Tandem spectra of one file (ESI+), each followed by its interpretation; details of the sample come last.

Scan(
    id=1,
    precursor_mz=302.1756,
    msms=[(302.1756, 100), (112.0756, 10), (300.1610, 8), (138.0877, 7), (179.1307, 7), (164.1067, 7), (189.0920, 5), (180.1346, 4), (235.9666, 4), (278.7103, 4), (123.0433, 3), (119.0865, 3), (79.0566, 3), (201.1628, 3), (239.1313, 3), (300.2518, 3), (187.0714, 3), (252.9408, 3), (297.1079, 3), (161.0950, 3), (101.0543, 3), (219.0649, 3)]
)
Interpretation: Best ion formula, uncertain: C18H24NO3+. RT = 214 s

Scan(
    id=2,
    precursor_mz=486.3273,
    msms=[(143.1074, 100, "C8H15O2+"), (133.0854, 41), (486.3278, 35, "C22H48NO10+ precursor"), (483.2223, 18), (126.0889, 15), (410.2395, 13), (209.1421, 12), (450.1578, 11), (161.1296, 11), (347.0690, 10), (123.1168, 9, "C9H15+"), (469.3151, 9), (144.1094, 9), (411.9941, 9), (482.8349, 9), (383.1219, 9), (405.2790, 9), (115.0740, 8), (129.1014, 8), (144.8816, 8), (339.2358, 8, "C16H35O7+ (C6H13NO3 lost)"), (425.1969, 8)]
)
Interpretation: C22H48NO10+; most likely C22H44O10 as [M+NH4]+. No structure assigned. This scan alone may not settle the call. RT = 214 s.
Chance of each structure for C22H44O10 [M+NH4]+: 41% CCCCCC(=O)OCCOCCOCCOCCOCCOCCOCCOCCO; 59% none of these

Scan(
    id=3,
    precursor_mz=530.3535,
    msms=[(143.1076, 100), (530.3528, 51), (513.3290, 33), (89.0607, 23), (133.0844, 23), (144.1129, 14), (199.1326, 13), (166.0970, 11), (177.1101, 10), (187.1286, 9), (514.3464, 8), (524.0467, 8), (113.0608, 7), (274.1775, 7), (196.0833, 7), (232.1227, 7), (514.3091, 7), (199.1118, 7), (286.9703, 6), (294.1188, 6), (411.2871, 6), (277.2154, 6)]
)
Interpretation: The ion is C24H52NO11+. This scan alone may not settle the call. RT = 216 s

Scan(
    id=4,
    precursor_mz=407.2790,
    msms=[(353.2480, 100, "C24H33O2+ (3 H2O lost)"), (389.2676, 70, "C24H37O4+ (H2O lost)"), (371.2605, 37), (369.2440, 36), (407.2820, 27, "C24H39O5+ precursor"), (307.2442, 26), (354.2520, 23), (243.1394, 20), (335.2379, 17, "C24H31O+ (H8O4 lost)"), (390.2769, 17, "C24H38O4+•"), (209.1329, 16, "C16H17+ (C8H22O5 lost)"), (285.1829, 15), (225.1610, 14), (388.2581, 14, "C24H36O4+•"), (370.2477, 12), (229.1619, 11), (102.0671, 10), (308.2501, 10), (147.1158, 10, "C11H15+"), (161.1348, 10), (215.1390, 9), (231.1729, 9, "C16H23O+ (C8H16O4 lost)")]
)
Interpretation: Tentatively 3-alpha-7-beta-12-keto, CC(CCC(=O)O)C1CCC2C3C(O)CC4CC(O)CCC4(C)C3CC(=O)C12C (C24H38O5, [M+H]+). RT = 219 s.
Chance of each structure for C24H38O5 [M+H]+: 54% 3-alpha-7-beta-12-keto, CC(CCC(=O)O)C1CCC2C3C(O)CC4CC(O)CCC4(C)C3CC(=O)C12C; 5% 3alpha,12beta-Dihydroxy-11-oxo-5beta-cholan-24-oic Acid, CC(CCC(=O)O)C1CCC2C3CCC4CC(O)CCC4(C)C3C(=O)C(O)C12C; 4% CC(CCC(=O)O)C1CC(=O)C2C3CCC4CC(O)CCC4(C)C3CC(O)C12C; 37% none of these

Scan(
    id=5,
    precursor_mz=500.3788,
    msms=[(117.0914, 100, "C6H13O2+"), (175.1325, 55, "C9H19O3+"), (233.1728, 36, "C12H25O4+"), (483.3539, 35, "C24H51O9+ (NH3 lost)"), (500.3819, 29, "C24H54NO9+ precursor"), (484.3477, 28, "C23H50NO9+ (CH4 lost)"), (497.1985, 18), (291.2172, 16), (89.0580, 13), (343.8055, 13), (367.2460, 13), (437.0226, 12), (303.1607, 11), (485.3588, 11), (112.0823, 11), (377.1386, 11), (226.1276, 10, "C8H20NO6+"), (338.0059, 10), (253.1437, 10, "C14H21O4+"), (309.2224, 10), (378.1635, 10), (434.0457, 10)]
)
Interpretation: Best ion formula, uncertain: C24H54NO9+. Likely class: Organooxygen compounds. RT = 221 s

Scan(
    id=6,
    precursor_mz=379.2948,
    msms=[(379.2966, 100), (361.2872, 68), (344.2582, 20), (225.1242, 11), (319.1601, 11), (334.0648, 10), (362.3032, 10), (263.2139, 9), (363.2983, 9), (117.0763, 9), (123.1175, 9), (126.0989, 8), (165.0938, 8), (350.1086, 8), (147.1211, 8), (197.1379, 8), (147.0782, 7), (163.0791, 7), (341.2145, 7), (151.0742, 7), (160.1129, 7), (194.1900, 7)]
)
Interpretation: Best ion formula, uncertain: C22H39N2O3+. RT = 222 s

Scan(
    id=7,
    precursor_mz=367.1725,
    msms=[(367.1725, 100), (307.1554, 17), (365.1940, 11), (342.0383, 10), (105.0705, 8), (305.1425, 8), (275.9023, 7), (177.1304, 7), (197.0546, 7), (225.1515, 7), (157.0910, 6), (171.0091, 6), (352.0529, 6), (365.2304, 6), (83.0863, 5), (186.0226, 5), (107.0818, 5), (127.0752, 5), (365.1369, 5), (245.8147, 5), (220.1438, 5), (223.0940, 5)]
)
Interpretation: Small ions: 105.0705 C8H9+, 83.0863 C6H11+. Formula: undetermined. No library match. RT = 224 s

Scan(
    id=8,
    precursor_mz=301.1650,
    msms=[(121.1013, 100, "C9H13+ (C6H12O6 lost)"), (93.0679, 22), (122.1012, 17), (145.1004, 15, "C11H13+ (C4H12O6 lost)"), (79.0532, 14, "C6H7+"), (80.0545, 13), (195.1478, 10), (265.0281, 9), (268.1922, 9), (299.2435, 9), (275.2513, 8), (295.0540, 8), (128.9787, 8), (133.0871, 8), (97.0675, 8), (196.1211, 8), (99.0035, 7), (99.0415, 7), (161.1317, 7, "C12H17+ (C3H8O6 lost)"), (283.1805, 7), (299.1635, 7), (155.0842, 7, "C12H11+ (C3H14O6 lost)")]
)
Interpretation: Best ion formula, uncertain: C15H25O6+. RT = 234 s.
Chance of each structure for C15H24O6 [M+H]+: 10% trimethyl 1,3,5-trimethylcyclohexane-1,3,5-tricarboxylate, COC(=O)C1(C)CC(C)(C(=O)OC)CC(C)(C(=O)OC)C1; 5% trimethyl 1,1,3-trimethylhex-5-ene-1,3,5-tricarboxylate, C=C(CC(C)(CC(C)(C)C(=O)OC)C(=O)OC)C(=O)OC; 85% none of these

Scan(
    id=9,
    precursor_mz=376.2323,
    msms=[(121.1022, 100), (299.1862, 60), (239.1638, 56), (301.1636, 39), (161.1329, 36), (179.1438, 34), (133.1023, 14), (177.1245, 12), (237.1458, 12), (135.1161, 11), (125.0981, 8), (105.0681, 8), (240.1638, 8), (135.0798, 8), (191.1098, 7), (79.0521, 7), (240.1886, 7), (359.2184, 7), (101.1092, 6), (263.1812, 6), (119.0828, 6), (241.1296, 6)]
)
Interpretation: Small ions: 161.1329 C12H17+, 135.1161 C10H15+. Formula: undetermined. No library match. RT = 236 s

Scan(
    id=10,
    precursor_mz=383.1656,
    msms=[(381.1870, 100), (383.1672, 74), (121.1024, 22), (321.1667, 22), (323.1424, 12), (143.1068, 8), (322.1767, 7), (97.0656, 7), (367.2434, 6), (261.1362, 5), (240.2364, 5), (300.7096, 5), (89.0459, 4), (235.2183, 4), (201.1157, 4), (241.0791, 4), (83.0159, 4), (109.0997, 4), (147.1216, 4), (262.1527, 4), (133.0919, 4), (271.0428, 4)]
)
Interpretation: The ion is C17H28NaO8+. This scan alone may not settle the call. RT = 236 s

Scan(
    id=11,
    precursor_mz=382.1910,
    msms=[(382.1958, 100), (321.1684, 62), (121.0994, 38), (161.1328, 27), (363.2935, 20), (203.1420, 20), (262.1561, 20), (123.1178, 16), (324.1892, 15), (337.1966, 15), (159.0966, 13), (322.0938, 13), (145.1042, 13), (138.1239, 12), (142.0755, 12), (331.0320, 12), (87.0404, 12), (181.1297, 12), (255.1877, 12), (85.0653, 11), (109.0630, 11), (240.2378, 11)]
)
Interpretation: Small ions: 161.1328 C12H17+, 85.0653 C5H9O+. Formula: undetermined. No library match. RT = 238 s

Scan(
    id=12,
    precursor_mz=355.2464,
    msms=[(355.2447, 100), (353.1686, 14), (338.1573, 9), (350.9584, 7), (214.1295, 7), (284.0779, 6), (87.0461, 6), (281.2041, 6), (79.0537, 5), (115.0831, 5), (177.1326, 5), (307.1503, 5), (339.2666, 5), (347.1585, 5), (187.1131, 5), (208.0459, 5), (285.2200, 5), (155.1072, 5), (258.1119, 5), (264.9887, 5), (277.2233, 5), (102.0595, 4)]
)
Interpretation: Best ion formula, uncertain: C18H36NaO5+. This ion alone may not settle the call. RT = 242 s

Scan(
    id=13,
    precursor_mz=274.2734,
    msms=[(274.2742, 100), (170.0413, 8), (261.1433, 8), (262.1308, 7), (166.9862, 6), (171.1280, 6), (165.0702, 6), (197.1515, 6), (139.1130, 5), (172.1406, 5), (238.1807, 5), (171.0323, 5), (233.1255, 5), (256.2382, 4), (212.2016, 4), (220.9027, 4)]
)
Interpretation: Best ion formula, uncertain: C16H36NO2+. RT = 247 s

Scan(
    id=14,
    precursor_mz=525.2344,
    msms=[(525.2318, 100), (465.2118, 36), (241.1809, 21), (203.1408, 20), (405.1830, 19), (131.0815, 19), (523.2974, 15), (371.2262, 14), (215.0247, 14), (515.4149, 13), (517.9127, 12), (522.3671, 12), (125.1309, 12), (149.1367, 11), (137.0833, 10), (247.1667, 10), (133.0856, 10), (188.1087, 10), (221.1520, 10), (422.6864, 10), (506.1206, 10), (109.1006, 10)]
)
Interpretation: Losses from the precursor: C2H4O2 to 465.2118. Small ions: 109.1006 C8H13+. Formula: undetermined. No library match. RT = 247 s

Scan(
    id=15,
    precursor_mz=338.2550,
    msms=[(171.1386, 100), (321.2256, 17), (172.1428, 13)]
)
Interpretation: Ranked ion formulas (unconfirmed): C16H36NO6+, score 0.71. If right, neutral C16H32O6, [M+NH4]+. Under C16H36NO6+: peaks explained: 321.2256 C16H33O6+, 171.1386 C10H19O2+. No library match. RT = 249 s

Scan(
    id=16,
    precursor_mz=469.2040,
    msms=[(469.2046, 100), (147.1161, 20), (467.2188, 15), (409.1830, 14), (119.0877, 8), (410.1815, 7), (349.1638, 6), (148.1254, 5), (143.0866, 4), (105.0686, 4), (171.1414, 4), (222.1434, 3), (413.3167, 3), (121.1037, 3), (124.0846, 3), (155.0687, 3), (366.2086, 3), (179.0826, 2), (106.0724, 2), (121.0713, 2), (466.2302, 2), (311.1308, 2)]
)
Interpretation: Best ion formula, uncertain: C21H34NaO10+. RT = 250 s

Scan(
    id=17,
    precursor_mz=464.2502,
    msms=[(147.1161, 100, "C11H15+"), (387.2024, 57, "C19H31O8+ (C2H7NO2 lost)"), (119.0859, 24, "C9H11+"), (207.1414, 17), (148.1213, 16), (385.2220, 14, "C20H33O7+ (CH5NO3 lost)"), (409.1803, 9), (407.2073, 9), (91.0535, 9, "C7H7+"), (325.2043, 7), (388.2034, 7), (205.1589, 6, "C14H21O+"), (328.0384, 6), (461.2829, 6), (263.1620, 6), (303.1778, 5, "C15H27O6+ (C6H11NO4 lost)"), (411.2496, 5), (327.1819, 5), (449.2231, 5), (287.1624, 5, "C18H23O3+ (C3H15NO7 lost)"), (464.2559, 5), (79.0512, 5)]
)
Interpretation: Best ion formula, uncertain: C21H38NO10+. RT = 250 s

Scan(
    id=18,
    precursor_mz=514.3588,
    msms=[(171.1380, 100, "C10H19O2+"), (514.3583, 27, "C24H52NO10+ precursor"), (497.3326, 21, "C24H49O10+ (NH3 lost)"), (172.1416, 13), (89.0600, 6, "C4H9O2+"), (498.3351, 6), (133.0854, 5)]
)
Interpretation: [M+NH4]+ of C24H48O10; a weak lead is CCCCCCCC(=O)OCCOCCOCCOCCOCCOCCOCCOCCO or something close to it. Likely class: Fatty Acyls. RT = 253 s.
Chance of each structure for C24H48O10 [M+NH4]+: 42% CCCCCCCC(=O)OCCOCCOCCOCCOCCOCCOCCOCCO; 23% CCCCC(CC)C(=O)OCCOCCOCCOCCOCCOCCOCCOCCO; 35% none of these

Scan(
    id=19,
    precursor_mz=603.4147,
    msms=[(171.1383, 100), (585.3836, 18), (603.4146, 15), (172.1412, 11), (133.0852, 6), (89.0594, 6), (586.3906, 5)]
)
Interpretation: Small ions: 171.1383 C10H19O2+, 89.0594 C4H9O2+. Ranked ion formulas (unconfirmed): C38H55N2O4+, score 0.28. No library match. RT = 257 s

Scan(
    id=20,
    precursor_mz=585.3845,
    msms=[(171.1379, 100, "C10H19O2+"), (585.3832, 12, "C28H57O12+ precursor"), (172.1416, 11), (133.0862, 9), (89.0613, 6), (177.1115, 5)]
)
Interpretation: Tentatively CCCCCCCC(=O)OCCOCCOCCOCCOCCOCCOCCOCCOCCOCCO (C28H56O12, [M+H]+). RT = 257 s.
Chance of each structure for C28H56O12 [M+H]+: 55% CCCCCCCC(=O)OCCOCCOCCOCCOCCOCCOCCOCCOCCOCCO; 11% CCCCC(CC)C(=O)OCCOCCOCCOCCOCCOCCOCCOCCOCCOCCO; 34% none of these

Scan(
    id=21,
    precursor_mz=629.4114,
    msms=[(171.1383, 100, "C10H19O2+"), (629.4108, 13, "C30H61O13+ precursor"), (172.1411, 12), (133.0855, 7), (177.1112, 6), (89.0591, 6, "C4H9O2+"), (303.2196, 4)]
)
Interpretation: Tentatively CCCCCCCC(=O)OCCOCCOCCOCCOCCOCCOCCOCCOCCOCCOCCO (C30H60O13, [M+H]+). Likely class: Fatty Acyls. RT = 258 s.
Chance of each structure for C30H60O13 [M+H]+: 68% CCCCCCCC(=O)OCCOCCOCCOCCOCCOCCOCCOCCOCCOCCOCCO; 7% CCCCC(CC)C(=O)OCCOCCOCCOCCOCCOCCOCCOCCOCCOCCOCCO; 25% none of these

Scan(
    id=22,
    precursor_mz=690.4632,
    msms=[(171.1381, 100, "C10H19O2+ (piece *CCOC(=O)CCCCCCC)"), (690.4630, 97, "C32H68NO14+ precursor"), (673.4375, 14, "C32H65O14+ (NH3 lost)"), (172.1414, 10), (133.0859, 9), (89.0598, 7, "C4H9O2+ (piece *CCOCCO)"), (674.4401, 6), (177.1122, 4)]
)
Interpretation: Likely CCCCCCCC(=O)OCCOCCOCCOCCOCCOCCOCCOCCOCCOCCOCCOCCO (C32H64O14, [M+NH4]+). Likely class: Fatty Acyls. RT = 258 s.
Chance of each structure for C32H64O14 [M+NH4]+: 78% CCCCCCCC(=O)OCCOCCOCCOCCOCCOCCOCCOCCOCCOCCOCCOCCO; 22% none of these

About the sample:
Source: Homo sapiens
MS platform: maXis
Preparation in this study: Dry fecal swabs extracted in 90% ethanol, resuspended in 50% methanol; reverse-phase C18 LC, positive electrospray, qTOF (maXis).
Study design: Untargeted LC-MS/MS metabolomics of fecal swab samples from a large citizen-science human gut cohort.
Sample metadata: material: feces; extract: 90% ethanol, resuspended in 50% methanol; clinical group: unhealthy (not otherwise specified)
Title: AmericanGut3K dataset
Tags: Fecal
Accession: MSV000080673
